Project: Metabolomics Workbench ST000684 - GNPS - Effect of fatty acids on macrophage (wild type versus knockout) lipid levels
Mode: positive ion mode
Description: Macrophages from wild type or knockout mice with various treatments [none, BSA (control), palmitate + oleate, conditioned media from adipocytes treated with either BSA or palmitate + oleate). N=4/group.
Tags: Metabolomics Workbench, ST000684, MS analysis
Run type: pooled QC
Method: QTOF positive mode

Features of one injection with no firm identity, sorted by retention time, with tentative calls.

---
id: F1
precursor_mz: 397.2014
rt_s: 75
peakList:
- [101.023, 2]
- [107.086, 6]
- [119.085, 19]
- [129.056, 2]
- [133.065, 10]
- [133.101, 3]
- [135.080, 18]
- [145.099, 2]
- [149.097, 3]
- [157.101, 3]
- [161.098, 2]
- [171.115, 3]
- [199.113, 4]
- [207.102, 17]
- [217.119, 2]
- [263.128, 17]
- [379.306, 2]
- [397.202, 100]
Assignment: Tentative composition C24H29O5+.
Chance of each structure for C24H30O6 [M+H-H2O]+: Dimethyldibenzylidene sorbitol, Cc1ccc(C2OC3COC(c4ccc(C)c(C)c4)OC3C(C(O)CO)O2)cc1C: 0.10 | Cc1cc(C)cc(C2OC3COC(c4cc(C)cc(C)c4)OC3C(C(O)CO)O2)c1: 0.03 | not listed: 0.87
Peaks: 397.202 precursor | 263.128 C15H19O4+ | 207.102 C12H15O3+ | 199.113 C14H15O+ | 157.101 C12H13+ | 149.097 C10H13O+ | 135.080 C9H11O+ | 133.101 C10H13+ | 133.065 C9H9O+ | 129.056 C6H9O3+ | 119.085 C9H11+ | 107.086 C8H11+ | 101.023 C4H5O3+

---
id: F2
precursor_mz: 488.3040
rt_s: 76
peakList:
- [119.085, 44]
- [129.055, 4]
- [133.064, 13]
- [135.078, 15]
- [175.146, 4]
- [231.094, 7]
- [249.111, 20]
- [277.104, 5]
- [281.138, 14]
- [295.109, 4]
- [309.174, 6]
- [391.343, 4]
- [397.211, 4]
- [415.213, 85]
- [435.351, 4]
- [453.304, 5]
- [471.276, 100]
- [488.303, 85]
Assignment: Tentative composition C28H42NO6+.
Peaks: 488.303 precursor | 471.276 C28H39O6+ | 415.213 C24H31O6+ | 281.138 C15H21O5+ | 249.111 C14H17O4+ | 133.064 C9H9O+ | 119.085 C9H11+

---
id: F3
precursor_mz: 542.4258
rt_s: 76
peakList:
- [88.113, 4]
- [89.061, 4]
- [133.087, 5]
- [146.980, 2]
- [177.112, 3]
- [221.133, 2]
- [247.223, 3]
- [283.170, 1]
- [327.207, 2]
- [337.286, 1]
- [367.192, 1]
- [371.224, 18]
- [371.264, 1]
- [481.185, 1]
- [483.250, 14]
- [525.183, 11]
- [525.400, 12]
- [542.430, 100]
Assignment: Precursor loses NH3 to 525.400. Low-mass fragments fit 133.087 C6H13O3+, 89.061 C4H9O2+. Commonly read as 133.087 (polyethylene glycol unit), 89.061 (polyethylene glycol unit), though other structures fit.

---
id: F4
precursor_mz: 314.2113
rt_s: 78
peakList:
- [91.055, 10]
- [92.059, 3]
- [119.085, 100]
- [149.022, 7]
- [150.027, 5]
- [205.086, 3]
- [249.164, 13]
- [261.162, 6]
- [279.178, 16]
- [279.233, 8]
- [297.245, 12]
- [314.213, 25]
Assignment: Likely formula C20H24O2 ([M+NH4]+, ion C20H28NO2+).
Peaks: 314.213 precursor | 261.162 C20H21+ | 249.164 C19H21+ | 119.085 C9H11+ | 91.055 C7H7+

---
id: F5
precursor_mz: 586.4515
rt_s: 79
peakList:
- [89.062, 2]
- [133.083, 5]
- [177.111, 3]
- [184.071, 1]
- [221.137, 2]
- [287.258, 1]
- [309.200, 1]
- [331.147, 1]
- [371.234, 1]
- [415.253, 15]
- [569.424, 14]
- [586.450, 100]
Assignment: Tentatively CCCCCCCCCCCOCCOCCOCCOCCOCCOCCOCCOCCOCCO or a related isomer (C29H60O10, [M+NH4]+). Class: Organooxygen compounds.
Chance of each structure for C29H60O10 [M+NH4]+: CCCCCCCCCCCOCCOCCOCCOCCOCCOCCOCCOCCOCCO: 0.24 | CCCCCCCCCC(C)OCCOCCOCCOCCOCCOCCOCCOCCOCCO (in silico): 0.05 | not listed: 0.71
Peaks: 586.450 precursor | 569.424 C29H61O10+ | 415.253 C18H39O10+ | 287.258 C17H35O3+ | 177.111 C8H17O4+

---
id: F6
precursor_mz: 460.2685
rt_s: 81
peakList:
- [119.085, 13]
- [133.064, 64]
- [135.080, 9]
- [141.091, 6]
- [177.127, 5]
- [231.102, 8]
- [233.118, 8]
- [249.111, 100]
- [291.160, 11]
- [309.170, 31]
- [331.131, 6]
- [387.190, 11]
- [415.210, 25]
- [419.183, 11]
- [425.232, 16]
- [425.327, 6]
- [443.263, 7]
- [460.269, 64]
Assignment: Likely formula C26H34O6 ([M+NH4]+, ion C26H38NO6+).
Peaks: 460.269 precursor | 425.232 C26H33O5+ | 415.210 C24H31O6+ | 309.170 C17H25O5+ | 291.160 C17H23O4+ | 249.111 C14H17O4+ | 233.118 C14H17O3+ | 231.102 C14H15O3+ | 177.127 C12H17O+ | 141.091 C8H13O2+ | 135.080 C9H11O+ | 133.064 C9H9O+ | 119.085 C9H11+

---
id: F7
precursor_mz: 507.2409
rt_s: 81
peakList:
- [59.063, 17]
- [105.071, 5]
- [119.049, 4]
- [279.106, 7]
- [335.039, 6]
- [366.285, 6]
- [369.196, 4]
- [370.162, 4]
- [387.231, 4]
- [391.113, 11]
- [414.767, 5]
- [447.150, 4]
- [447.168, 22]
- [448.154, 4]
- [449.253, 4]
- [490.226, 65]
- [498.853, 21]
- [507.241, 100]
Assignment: Low-mass fragments fit 105.071 C8H9+.

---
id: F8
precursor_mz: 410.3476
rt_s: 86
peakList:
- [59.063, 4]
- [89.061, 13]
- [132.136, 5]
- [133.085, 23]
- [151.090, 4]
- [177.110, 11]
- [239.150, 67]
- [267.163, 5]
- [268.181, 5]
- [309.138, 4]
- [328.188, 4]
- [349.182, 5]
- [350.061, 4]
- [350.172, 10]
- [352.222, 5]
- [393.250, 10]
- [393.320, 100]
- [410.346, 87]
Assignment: Precursor loses NH3 to 393.320. Low-mass fragments fit 89.061 C4H9O2+.
